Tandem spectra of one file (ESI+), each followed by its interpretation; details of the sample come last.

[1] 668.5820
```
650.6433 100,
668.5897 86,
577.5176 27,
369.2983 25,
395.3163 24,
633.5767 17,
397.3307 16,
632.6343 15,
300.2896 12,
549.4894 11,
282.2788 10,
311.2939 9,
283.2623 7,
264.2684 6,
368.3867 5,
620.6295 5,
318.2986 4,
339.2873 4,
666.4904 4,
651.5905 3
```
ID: Composition C40H78NO6+; not identified further. tR 522 s.

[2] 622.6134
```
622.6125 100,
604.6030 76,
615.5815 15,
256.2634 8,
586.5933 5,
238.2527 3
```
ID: Tentatively the lipid Cer 40:1;O2 (C40H79NO3, [M+H]+). Estimated probability 0.58. tR 493 s.
Peaks:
238.2527 C16H32N+
256.2634 C16H34NO+
586.5933 C40H76NO+ (loss of 2 H2O)
604.6030 C40H78NO2+ (loss of H2O)

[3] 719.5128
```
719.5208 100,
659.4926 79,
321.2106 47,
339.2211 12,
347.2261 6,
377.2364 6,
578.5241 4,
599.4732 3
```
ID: Mass differences fit C2H4O2 to 659.4926. Tentative formulas, best first: C39H77O7P2+ 0.26. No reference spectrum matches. tR 486 s.

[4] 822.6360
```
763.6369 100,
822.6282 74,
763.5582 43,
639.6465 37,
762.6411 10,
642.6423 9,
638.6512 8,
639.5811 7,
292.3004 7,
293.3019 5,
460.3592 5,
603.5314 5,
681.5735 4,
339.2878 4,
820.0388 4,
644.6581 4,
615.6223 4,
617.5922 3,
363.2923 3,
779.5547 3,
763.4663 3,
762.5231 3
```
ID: Composition C46H90NNaO7P+; not identified further. Another ion of the same compound would help confirm this. tR 501 s.

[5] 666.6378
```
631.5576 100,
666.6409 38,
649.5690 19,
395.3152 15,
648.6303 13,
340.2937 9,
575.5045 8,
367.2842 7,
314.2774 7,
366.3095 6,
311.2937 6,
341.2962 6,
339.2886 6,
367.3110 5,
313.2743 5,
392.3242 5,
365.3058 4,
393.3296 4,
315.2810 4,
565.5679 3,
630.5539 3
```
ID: Composition C42H84NO4+; not identified further. A better scan would help confirm this. tR 496 s.

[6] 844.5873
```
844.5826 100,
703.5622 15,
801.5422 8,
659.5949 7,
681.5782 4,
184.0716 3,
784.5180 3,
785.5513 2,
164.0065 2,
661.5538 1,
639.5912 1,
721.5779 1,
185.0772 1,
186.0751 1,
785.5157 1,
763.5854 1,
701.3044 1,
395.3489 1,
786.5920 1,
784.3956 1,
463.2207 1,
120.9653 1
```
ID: Tentative composition C47H84NNaO8P+. Another ion of the same compound would help confirm this. Estimated probability 0.57. tR 459 s.
Peaks:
184.0716 C9H12O4+•
639.5912 C40H79O5+
703.5622 C45H76NaO4+ (loss of C2H8NO4P)
785.5513 C47H78O7P+ (loss of H6NNaO)
801.5422 C45H79NaO8P+ (loss of C2H5N)
844.5826 precursor

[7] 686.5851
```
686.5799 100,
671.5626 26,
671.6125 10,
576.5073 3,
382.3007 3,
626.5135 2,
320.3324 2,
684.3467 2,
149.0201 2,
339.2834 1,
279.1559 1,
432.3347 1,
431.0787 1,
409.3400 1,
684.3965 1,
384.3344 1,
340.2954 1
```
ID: Probably Cer 42:2;O2, C42H81NO3, as [M+K]+. Another ion of the same compound would help confirm this. Estimated probability 0.88. tR 512 s.
Peaks:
320.3324 C22H42N+
382.3007 C25H43K+•
576.5073 C35H71KNO2+ (loss of C7H10O)
686.5799 precursor

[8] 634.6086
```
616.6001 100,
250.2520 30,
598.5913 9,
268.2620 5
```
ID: Ion C41H80NO3+, likely [M+H]+ of C41H79NO3; structure open. Class: Sphingolipids. Estimated probability 0.99. tR 498 s.
Peaks:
250.2520 C17H32N+
268.2620 C17H34NO+
598.5913 C41H76NO+ (loss of 2 H2O)
616.6001 C41H78NO2+ (loss of H2O)

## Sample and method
Organism or sample type: Homo sapiens
Run details: strain: Huh7 Lok cell line; method: QTOF positive mode; time: 24 h; dose: 200 uM; treatment: oleic acid; medium: delipidated serum DMEM; material: cells; genotype: empty vector
Dataset: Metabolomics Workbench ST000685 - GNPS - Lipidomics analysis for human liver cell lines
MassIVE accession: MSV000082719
